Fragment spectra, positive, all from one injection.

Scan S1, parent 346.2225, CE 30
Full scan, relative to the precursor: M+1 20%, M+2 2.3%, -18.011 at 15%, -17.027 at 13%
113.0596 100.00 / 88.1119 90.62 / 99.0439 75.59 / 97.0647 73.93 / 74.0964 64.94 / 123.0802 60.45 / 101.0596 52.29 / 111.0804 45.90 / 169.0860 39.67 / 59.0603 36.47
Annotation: Ion formula probably C17H32NO6+. A better scan would help confirm this. (p = 0.89). Observed at 27.8 min.
Annotated peaks: 74.0964 = C4H12N+; 88.1119 = C5H14N+; 97.0647 = C6H9O+; 99.0439 = C5H7O2+; 101.0596 = C5H9O2+; 111.0804 = C7H11O+; 113.0596 = C6H9O2+; 123.0802 = C8H11O+; 169.0860 = C9H13O3+

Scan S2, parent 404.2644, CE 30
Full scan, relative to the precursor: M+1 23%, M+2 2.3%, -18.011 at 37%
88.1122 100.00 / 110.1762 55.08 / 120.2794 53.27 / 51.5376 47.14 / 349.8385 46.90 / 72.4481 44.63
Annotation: Ion formula probably C20H38NO7+. A better scan would help confirm this. Much of the strong signal is not assigned to this ion. Observed at 27.8 min.

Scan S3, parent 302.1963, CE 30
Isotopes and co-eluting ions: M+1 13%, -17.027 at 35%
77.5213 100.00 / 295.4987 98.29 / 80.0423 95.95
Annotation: The ion is C15H28NO5+. A better scan would help confirm this. Much of the strong signal is not assigned to this ion. Observed at 27.8 min.

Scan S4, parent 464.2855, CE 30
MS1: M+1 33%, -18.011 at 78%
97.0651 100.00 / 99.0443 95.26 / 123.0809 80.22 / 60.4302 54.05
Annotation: Ion C22H42NO9+, likely [M+NH4]+ of C22H38O9; structure open. A better scan would help confirm this. (p = 0.70). Observed at 27.8 min.
Annotated peaks: 97.0651 = C6H9O+; 99.0443 = C5H7O2+; 123.0809 = C8H11O+

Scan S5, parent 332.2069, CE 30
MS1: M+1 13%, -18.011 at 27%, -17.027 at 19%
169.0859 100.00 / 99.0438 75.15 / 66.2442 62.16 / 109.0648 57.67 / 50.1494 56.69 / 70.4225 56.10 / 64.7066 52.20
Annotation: Ion formula probably C16H30NO6+. A better scan would help confirm this. (p = 0.83). Observed at 27.8 min.
Annotated peaks: 99.0438 = C5H7O2+; 109.0648 = C7H9O+; 169.0859 = C9H13O3+

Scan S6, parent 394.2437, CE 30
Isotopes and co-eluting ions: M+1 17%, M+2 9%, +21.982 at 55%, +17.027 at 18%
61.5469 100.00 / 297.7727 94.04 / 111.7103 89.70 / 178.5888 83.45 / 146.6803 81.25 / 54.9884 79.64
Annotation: Ion formula probably C18H36NO8+. Another ion of the same compound would help confirm this. Much of the strong signal is not assigned to this ion. Observed at 27.8 min.

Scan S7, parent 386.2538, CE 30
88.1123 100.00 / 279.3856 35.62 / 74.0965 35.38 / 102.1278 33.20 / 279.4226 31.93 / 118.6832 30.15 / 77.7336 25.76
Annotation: Ion formula probably C20H36NO6+. (p = 0.62) The spectrum may be mixed. Observed at 27.8 min.
Annotated peaks: 74.0965 = C4H12N+; 88.1123 = C5H14N+; 102.1278 = C6H16N+

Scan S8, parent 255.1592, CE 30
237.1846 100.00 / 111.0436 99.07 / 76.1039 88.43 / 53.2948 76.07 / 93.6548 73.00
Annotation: The ion is C14H23O4+. A better scan would help confirm this. Much of the strong signal is not assigned to this ion. The spectrum may be mixed. Observed at 27.8 min.

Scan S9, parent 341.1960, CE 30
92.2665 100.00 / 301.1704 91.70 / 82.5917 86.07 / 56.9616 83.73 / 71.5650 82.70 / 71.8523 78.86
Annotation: Ion formula probably C18H29O6+. Another ion of the same compound would help confirm this. Much of the strong signal is not assigned to this ion. The spectrum may be mixed. Observed at 27.8 min.

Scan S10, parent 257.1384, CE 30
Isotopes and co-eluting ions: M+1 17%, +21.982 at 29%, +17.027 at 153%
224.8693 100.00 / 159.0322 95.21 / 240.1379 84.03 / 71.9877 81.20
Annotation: Ion formula probably C13H21O5+. Another ion of the same compound would help confirm this. Much of the strong signal is not assigned to this ion. Observed at 27.8 min.

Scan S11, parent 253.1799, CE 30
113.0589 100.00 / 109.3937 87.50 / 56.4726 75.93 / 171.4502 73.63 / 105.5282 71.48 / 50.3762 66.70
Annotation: Ion formula probably C15H25O3+. A better scan would help confirm this. Much of the strong signal is not assigned to this ion. The spectrum may be mixed. Observed at 27.8 min.

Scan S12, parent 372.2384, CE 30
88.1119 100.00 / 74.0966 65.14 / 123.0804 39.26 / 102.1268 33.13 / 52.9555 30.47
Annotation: Ion formula probably C19H34NO6+. Another ion of the same compound would help confirm this. (p = 0.63) The spectrum may be mixed. Observed at 27.8 min.
Annotated peaks: 74.0966 = C4H12N+; 88.1119 = C5H14N+; 102.1268 = C6H16N+; 123.0804 = C8H11O+

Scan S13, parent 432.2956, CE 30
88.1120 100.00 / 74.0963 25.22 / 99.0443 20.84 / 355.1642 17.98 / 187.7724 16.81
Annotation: Ion formula probably C22H42NO7+. A better scan would help confirm this. (p = 0.90) The spectrum may be mixed. Observed at 27.8 min.
Annotated peaks: 74.0963 = C4H12N+; 88.1120 = C5H14N+; 99.0443 = C5H7O2+

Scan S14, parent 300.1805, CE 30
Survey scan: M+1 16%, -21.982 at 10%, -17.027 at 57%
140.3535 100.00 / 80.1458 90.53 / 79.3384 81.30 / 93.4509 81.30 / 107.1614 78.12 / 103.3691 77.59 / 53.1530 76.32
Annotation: Ion formula probably C15H26NO5+. A better scan would help confirm this. Much of the strong signal is not assigned to this ion. Observed at 27.8 min.

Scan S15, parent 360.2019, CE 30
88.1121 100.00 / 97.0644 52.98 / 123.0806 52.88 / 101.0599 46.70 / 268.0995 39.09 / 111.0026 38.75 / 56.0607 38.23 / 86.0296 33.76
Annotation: Ion formula probably C17H30NO7+. A better scan would help confirm this. (p = 0.83) The spectrum may be mixed. Observed at 27.8 min.
Annotated peaks: 88.1121 = C5H14N+; 97.0644 = C6H9O+; 101.0599 = C5H9O2+; 123.0806 = C8H11O+

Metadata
Source: Caenorhabditis elegans
MS platform: Thermo Orbitrap ID-X Tribrid
Study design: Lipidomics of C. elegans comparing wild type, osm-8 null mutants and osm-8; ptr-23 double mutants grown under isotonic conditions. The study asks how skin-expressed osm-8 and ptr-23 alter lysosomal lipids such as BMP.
Run details: time: day 1 adult; material: whole worms (day 1 adults); genotype: osm-8(dr170) ptr-23(dr180) double mutant; method: positive mode lipidomics, C18; medium: NGM plates with OP50, 51 mM NaCl
Data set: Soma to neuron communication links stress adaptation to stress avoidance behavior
